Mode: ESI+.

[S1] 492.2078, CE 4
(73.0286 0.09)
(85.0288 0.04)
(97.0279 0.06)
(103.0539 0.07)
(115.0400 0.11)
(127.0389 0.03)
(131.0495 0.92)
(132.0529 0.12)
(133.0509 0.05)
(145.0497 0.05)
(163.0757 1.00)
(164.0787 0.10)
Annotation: [M+NH4]+ of C21H30O12; a weak lead is COc1cc(C=CCO)ccc1OC1OC(COC2OCC(O)(CO)C2O)C(O)C(O)C1O or something close to it.
Chance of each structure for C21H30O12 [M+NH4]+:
COc1cc(C=CCO)ccc1OC1OC(CO)C(O)C(OC2OCC(O)(CO)C2O)C1O (6%)
COc1cc(C=CCOC2OC(COC3OCC(O)(CO)C3O)C(O)C(O)C2O)ccc1O (4%)
COc1cc(C=CCO)ccc1OC1OC(COC2OCC(O)(CO)C2O)C(O)C(O)C1O (4%)
none of these (86%)
Peak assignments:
m/z 73.0286 C3H5O2+
m/z 85.0288 C4H5O2+
m/z 97.0279 C5H5O2+
m/z 103.0539 C8H7+
m/z 115.0400 C5H7O3+
m/z 131.0495 C9H7O+
m/z 145.0497 C6H9O4+
m/z 163.0757 C10H11O2+

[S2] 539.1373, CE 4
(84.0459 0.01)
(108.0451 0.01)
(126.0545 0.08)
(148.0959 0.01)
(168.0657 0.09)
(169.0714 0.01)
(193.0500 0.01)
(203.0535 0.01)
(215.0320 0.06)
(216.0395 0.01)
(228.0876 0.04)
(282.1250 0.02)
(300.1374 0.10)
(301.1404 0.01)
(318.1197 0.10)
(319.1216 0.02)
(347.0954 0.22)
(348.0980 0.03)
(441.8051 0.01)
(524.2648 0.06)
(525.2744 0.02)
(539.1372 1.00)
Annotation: Ion C22H28NaO14+, likely [M+Na]+ of C22H28O14; structure open.

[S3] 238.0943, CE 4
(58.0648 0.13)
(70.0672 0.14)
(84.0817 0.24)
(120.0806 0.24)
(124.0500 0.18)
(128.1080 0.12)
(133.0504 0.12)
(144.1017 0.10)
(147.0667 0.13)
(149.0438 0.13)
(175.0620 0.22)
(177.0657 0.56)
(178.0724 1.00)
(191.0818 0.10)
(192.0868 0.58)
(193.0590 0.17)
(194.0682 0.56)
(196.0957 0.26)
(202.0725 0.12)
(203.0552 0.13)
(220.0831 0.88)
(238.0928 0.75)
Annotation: Tentatively Biopterin, CC(O)C(O)c1cnc2[nH]c(=N)nc(O)c2n1 (C9H11N5O3, [M+H]+). Likely class: Pteridines and derivatives.
Chance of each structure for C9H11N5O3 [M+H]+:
Biopterin, CC(O)C(O)c1cnc2[nH]c(=N)nc(O)c2n1 (58%)
7-[(1R,2S)-1,2-dihydroxypropyl]-2-imino-4aH-pteridin-4-one, CC(O)C(O)C1=NC2=NC(=N)NC(=O)C2N=C1 (15%)
none of these (27%)
Peak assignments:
m/z 58.0648 C3H8N+ (C6H4N4O3 lost)
m/z 84.0817 C5H10N+ (C4H2N4O3 lost)
m/z 124.0500 C5H6N3O+ (C4H6N2O2 lost)
m/z 133.0504 C6H5N4+ (C3H7NO3 lost)
m/z 147.0667 C7H7N4+ (C2H5NO3 lost)
m/z 175.0620 C8H7N4O+ (CH5NO2 lost)
m/z 178.0724 C7H8N5O+ (C2H4O2 lost)
m/z 193.0590 C7H7N5O2+•
m/z 194.0682 C7H8N5O2+ (C2H4O lost)
m/z 196.0957 C8H12N4O2+•
m/z 202.0725 C9H8N5O+ (2 H2O lost)
m/z 220.0831 C9H10N5O2+ (H2O lost)
m/z 238.0928 precursor

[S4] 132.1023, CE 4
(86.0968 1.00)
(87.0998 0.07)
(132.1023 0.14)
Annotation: [M+H]+ of C6H13NO2; a weak lead is Leucine, CC(C)CC(N)C(=O)O or something close to it. Likely class: Carboxylic acids and derivatives.
Chance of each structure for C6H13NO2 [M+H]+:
Leucine, CC(C)CC(N)C(=O)O (56%)
Isoleucine, CCC(C)C(N)C(=O)O (8%)
none of these (36%)
Peak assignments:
m/z 86.0968 C5H12N+ (CH2O2 lost)
m/z 132.1023 precursor

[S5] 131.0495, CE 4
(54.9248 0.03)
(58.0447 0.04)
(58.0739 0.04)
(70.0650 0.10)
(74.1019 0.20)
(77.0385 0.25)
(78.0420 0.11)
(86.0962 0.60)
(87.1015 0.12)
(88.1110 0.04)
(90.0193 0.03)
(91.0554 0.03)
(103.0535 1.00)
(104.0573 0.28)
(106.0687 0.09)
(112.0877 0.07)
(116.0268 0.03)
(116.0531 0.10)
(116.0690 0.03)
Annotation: Mass differences fit CO to 103.0535. By mass alone: 77.0385 C6H5+, 70.0650 C4H8N+.

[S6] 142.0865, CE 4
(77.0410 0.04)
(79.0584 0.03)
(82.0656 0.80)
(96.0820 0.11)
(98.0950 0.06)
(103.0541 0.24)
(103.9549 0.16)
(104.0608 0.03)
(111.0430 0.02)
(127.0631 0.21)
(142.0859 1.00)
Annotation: Ion C7H12NO2+, likely [M+H]+ of C7H11NO2; structure open.
Peak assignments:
m/z 82.0656 C5H8N+ (C2H4O2 lost)
m/z 96.0820 C6H10N+ (CH2O2 lost)
m/z 142.0859 precursor

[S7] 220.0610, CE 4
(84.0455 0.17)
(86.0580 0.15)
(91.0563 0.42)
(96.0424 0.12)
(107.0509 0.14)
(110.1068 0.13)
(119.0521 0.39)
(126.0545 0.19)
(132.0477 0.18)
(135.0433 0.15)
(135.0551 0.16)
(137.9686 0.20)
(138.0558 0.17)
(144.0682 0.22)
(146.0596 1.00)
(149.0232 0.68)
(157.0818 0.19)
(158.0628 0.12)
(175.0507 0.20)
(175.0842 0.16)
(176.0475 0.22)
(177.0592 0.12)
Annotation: Ion formula probably C11H10NO4+. Much of the strong signal is not assigned to this ion.

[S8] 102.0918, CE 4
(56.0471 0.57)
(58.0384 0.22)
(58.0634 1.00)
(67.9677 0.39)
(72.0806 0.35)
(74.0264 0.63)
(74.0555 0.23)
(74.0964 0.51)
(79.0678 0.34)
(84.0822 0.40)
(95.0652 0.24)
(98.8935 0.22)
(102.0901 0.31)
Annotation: Ion formula probably C5H12NO+. The call may need more than this one scan.

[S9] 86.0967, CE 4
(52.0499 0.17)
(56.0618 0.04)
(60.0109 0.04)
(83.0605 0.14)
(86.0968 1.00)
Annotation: Ion formula probably C5H12N+.

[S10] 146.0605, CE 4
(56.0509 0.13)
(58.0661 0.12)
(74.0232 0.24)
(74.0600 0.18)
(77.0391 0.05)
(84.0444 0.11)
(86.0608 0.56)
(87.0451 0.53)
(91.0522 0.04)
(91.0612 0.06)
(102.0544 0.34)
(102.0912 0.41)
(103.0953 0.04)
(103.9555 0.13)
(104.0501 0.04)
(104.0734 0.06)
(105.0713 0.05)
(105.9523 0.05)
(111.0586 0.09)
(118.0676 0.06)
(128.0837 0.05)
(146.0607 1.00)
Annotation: The ion is C9H8NO+. May be an in-source fragment.

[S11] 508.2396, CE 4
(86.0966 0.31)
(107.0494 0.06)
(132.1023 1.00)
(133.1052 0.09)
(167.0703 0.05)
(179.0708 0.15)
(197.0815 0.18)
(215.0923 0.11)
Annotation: By mass alone: 132.1023 C6H14NO2+, 107.0494 C7H7O+, 86.0966 C5H12N+.

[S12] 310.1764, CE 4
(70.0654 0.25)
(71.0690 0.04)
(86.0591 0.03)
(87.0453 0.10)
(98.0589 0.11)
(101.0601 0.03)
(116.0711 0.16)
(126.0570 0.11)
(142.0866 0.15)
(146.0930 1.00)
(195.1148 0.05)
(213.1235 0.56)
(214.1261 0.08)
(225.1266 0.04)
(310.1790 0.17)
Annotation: Ion formula probably C15H24N3O4+.
Chance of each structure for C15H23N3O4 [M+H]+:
Pro-Pro-Pro, O=C(O)C1CCCN1C(=O)C1CCCN1C(=O)C1CCCN1 (49%)
none of these (51%)
Peak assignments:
m/z 70.0654 C4H8N+
m/z 116.0711 C5H10NO2+ (C10H14N2O2 lost)
m/z 142.0866 C7H12NO2+ (C8H12N2O2 lost)
m/z 146.0930 C5H12N3O2+ (C10H12O2 lost)
m/z 213.1235 C10H17N2O3+ (C5H7NO lost)
m/z 310.1790 precursor

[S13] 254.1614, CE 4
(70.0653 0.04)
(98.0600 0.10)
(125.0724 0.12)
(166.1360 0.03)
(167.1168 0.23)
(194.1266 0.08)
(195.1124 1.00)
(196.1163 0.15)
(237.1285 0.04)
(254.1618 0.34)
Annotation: [M+H]+ of C11H19N5O2; a weak lead is Verpacamide A, NC(N)=NCCCC1NC(=O)C2CCCN2C1=O or something close to it. Likely class: Carboxylic acids and derivatives.
Chance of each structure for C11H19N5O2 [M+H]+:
Verpacamide A, NC(N)=NCCCC1NC(=O)C2CCCN2C1=O (58%)
none of these (42%)
Peak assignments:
m/z 98.0600 C5H8NO+ (C6H12N4O lost)
m/z 167.1168 C7H13N5+•
m/z 254.1618 precursor

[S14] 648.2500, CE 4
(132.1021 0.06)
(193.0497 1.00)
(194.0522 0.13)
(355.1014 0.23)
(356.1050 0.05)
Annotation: Ion formula probably C28H42NO16+. Likely class: Coumarins and derivatives.
Peak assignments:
m/z 132.1021 C6H14NO2+
m/z 193.0497 C10H9O4+

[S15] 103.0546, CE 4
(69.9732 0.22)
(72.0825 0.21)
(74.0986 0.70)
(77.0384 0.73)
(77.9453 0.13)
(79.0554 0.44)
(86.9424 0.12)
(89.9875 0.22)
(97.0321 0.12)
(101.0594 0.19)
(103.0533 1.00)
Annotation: Ion formula probably C8H7+.
